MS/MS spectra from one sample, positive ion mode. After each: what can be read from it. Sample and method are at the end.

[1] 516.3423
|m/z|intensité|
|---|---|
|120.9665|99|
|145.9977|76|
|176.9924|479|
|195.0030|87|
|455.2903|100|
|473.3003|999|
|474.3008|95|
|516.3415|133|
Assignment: Probably LPE O-20:1, C25H52NO6P, as [M+Na]+. (p = 0.73). Observed at 7.7 min.
Peaks:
516.3415 C25H52NNaO6P+ (precursor)
473.3003 C23H47NaO6P+ (loss of C2H5N)
455.2903 C23H45NaO5P+ (loss of C2H7NO)
195.0030 C3H9NaO6P+
176.9924 C3H7NaO5P+
145.9977 C2H6NNaO3P+

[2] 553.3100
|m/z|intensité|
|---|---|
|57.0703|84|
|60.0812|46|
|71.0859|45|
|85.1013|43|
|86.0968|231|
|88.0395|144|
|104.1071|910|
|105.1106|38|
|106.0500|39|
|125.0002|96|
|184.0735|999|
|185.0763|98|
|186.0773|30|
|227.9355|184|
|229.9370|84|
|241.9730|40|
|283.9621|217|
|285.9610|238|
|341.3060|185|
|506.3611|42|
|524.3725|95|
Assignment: Small ions: 104.1071 C5H14NO+, 88.0395 C3H6NO2+, 86.0968 C5H12N+, 57.0703 C4H9+. Commonly read as 104.1071 (choline), though other structures fit. Observed at 6.9 min.

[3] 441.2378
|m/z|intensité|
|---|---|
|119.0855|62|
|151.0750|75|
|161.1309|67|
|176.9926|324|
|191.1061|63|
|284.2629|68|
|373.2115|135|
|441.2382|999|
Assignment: [M+Na]+ of C21H39O6P; a weak lead is CPA(18:1(9Z)/0:0), CCCCCCCCC=CCCCCCCCC(=O)OCC1COP(=O)(O)O1 or something close to it. (p = 0.59). Observed at 7.7 min.
Peaks:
441.2382 C21H39NaO6P+ (precursor)
373.2115 C17H35NaO5P+ (loss of C4H4O)
191.1061 C12H15O2+
176.9926 C3H7NaO5P+
151.0750 C9H11O2+
119.0855 C9H11+
Possible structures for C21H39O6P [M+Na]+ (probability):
CPA(18:1(9Z)/0:0), CCCCCCCCC=CCCCCCCCC(=O)OCC1COP(=O)(O)O1, p=59%
something else, p=41%

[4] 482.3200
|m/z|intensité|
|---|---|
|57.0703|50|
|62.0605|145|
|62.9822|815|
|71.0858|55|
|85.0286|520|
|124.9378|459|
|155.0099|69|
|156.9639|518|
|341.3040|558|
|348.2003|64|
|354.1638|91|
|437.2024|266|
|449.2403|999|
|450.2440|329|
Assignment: Small ions: 85.0286 C4H5O2+, 71.0858 C5H11+, 62.0605 C2H8NO+. Observed at 7.9 min.

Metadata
Organism: Mus musculus
Instrument: Q Exactive
Preparation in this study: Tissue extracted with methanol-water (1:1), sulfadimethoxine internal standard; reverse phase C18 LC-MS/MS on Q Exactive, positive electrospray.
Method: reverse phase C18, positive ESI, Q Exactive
Material: caecum
Extract: methanol-water (1:1)
Data set: ABX 3D Mouse Plates 1-16
MassIVE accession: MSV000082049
